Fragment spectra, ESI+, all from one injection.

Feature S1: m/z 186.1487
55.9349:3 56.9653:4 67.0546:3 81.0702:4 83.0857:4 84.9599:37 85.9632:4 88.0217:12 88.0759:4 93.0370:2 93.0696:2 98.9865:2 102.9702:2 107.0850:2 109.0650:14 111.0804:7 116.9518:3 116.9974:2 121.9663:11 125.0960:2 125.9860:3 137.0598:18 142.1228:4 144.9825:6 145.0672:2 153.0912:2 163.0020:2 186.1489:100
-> Tentative composition C10H20NO2+. Retention time: 164 s.

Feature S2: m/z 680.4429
73.0651:2 87.0442:13[C4H7O2+] 89.0598:100[C4H9O2+] 90.0632:2 130.0865:3 131.0703:5[C6H11O3+] 133.0860:61 175.0970:3 177.1121:19[C8H17O4+] 221.1392:3 680.4411:2[C30H66NO15+ (precursor)]
-> Ion C30H66NO15+, likely [M+NH4]+ of C30H62O15; structure open. Class: Organooxygen compounds. Retention time: 167 s.
Chance of each structure for C30H62O15 [M+NH4]+: CCOCCOCCOCCOCCOCCOCCOCCOCCOCCOCCOCCOCCOCCOCCO: 0.43 | OCCOCCOCCOCCOCCOCCOCCCCOCCOCCOCCOCCOCCOCCOCCO: 0.17 | something else: 0.40

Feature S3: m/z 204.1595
70.0655:13[C4H8N+] 71.0859:11[C5H11+] 88.0758:80[C4H10NO+] 99.0805:7[C6H11O+] 106.0863:100[C4H12NO2+ (C6H10O lost)] 107.0895:2 143.1068:51[C8H15O2+ (C2H7NO lost)] 186.1488:5[C10H20NO2+ (H2O lost)] 204.1595:9[C10H22NO3+ (precursor)]
-> [M+H]+ of C10H21NO3; best candidate, uncertain: N,N-bis(2-hydroxyethyl)hexanamide, CCCCCC(=O)N(CCO)CCO. Retention time: 163 s.
Chance of each structure for C10H21NO3 [M+H]+: N,N-bis(2-hydroxyethyl)hexanamide, CCCCCC(=O)N(CCO)CCO: 0.51 | something else: 0.49

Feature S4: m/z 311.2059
73.0651:77[C4H9O+] 87.0442:3 89.0598:100[C4H9O2+] 106.0866:2 117.0911:76[C6H13O2+] 118.0944:3 130.0857:2 133.0860:37 161.1176:7[C8H17O3+] 177.1119:5[C8H17O4+] 253.1414:9 266.1749:6 271.0849:2
-> [M+H]+ of C14H30O7; best candidate, uncertain: CCOCCOCCOCCOCCOCCOCCO. Class: Organooxygen compounds. Retention time: 169 s.
Chance of each structure for C14H30O7 [M+H]+: CCOCCOCCOCCOCCOCCOCCO: 0.65 | something else: 0.35

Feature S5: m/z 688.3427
73.0650:3 87.0442:15[C4H7O2+] 89.0598:100[C4H9O2+] 131.0701:2 133.0860:64 177.1122:18[C8H17O4+] 221.1382:2 591.3614:8 608.3860:6
-> Tentative composition C26H58NO17S+. Retention time: 172 s.
Chance of each structure for C26H54O17S [M+NH4]+: O=S(=O)(O)OCCOCCOCCOCCOCCOCCOCCOCCOCCOCCOCCOCCOCCO: 0.49 | something else: 0.51

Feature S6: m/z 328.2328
73.0651:70[C4H9O+ from *CCOCC] 89.0598:100[C4H9O2+] 117.0910:92[C6H13O2+ from *CCOCCOCC] 118.0941:3 133.0859:52 161.1174:17[C8H17O3+ from *CCOCCOCCOCC] 177.1123:13[C8H17O4+] 226.1797:3 267.1794:3 284.1861:3 311.2057:33[C14H31O7+ (NH3 lost)] 312.2097:3
-> Likely CCOCCOCCOCCOCCOCCOCCO (C14H30O7, [M+NH4]+). Class: Organooxygen compounds. Retention time: 168 s.
Chance of each structure for C14H30O7 [M+NH4]+: CCOCCOCCOCCOCCOCCOCCO: 0.71 | something else: 0.29

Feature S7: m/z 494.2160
69.0703:6[C5H9+] 81.0700:7[C6H9+] 84.0446:11[C4H6NO+] 107.0856:15[C8H11+] 109.1010:25[C8H13+] 112.0393:12[C5H6NO2+] 116.0166:36[C4H6NOS+] 123.1168:6[C9H15+] 129.0658:14[C5H9N2O2+] 130.0500:65[C5H8NO3+] 133.1011:57 144.0115:42[C5H6NO2S+] 145.0610:7[C5H9N2O3+] 151.1118:71[C10H15O+] 162.0220:100[C5H8NO3S+] 169.1224:35[C10H17O2+] 183.0842:12[C10H15OS+] 201.0943:37[C10H17O2S+] 227.1094:23[C12H19O2S+] 244.1364:12[C12H22NO2S+] 245.1208:35[C12H21O3S+] 272.1319:6[C13H22NO3S+] 312.1265:11[C15H22NO4S+] 330.1369:81[C15H24NO5S+] 348.1476:63[C15H26NO6S+] 365.1740:54[C15H29N2O6S+] 419.1835:19[C18H31N2O7S+ (C2H5NO2 lost)] 494.2177:7[C20H36N3O9S+ (precursor)]
-> Ion C20H36N3O9S+, likely [M+H]+ of C20H35N3O9S; structure open. Class: Carboxylic acids and derivatives. Retention time: 164 s.
Chance of each structure for C20H35N3O9S [M+H]+: NC(CCC(=O)NC(CSC(CCCCCCCO)CC(=O)O)C(=O)NCC(=O)O)C(=O)O (in silico): 0.18 | something else: 0.82

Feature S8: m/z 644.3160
51.0161:3 86.0967:4 87.0445:4 89.0598:100[C4H9O2+] 133.0859:66 171.2161:3 177.1122:15[C8H17O4+] 270.8562:4 478.8152:5 547.3373:5 579.1299:5
-> [M+NH4]+ of C24H50O16S; best candidate, uncertain: O=S(=O)(O)OCCOCCOCCOCCOCCOCCOCCOCCOCCOCCOCCOCCO. Retention time: 168 s.
Chance of each structure for C24H50O16S [M+NH4]+: O=S(=O)(O)OCCOCCOCCOCCOCCOCCOCCOCCOCCOCCOCCOCCO: 0.62 | something else: 0.38

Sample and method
Sample origin: Mus musculus
Acquired on: Q Exactive
Run details: strain: C57BL/6N; health: healthy; treatment: control (no sleep deprivation); extract: methanol-water (4:1); method: C18 reverse phase, positive mode, Q Exactive; material: serum
Title: ONR Primary - plasma
Repository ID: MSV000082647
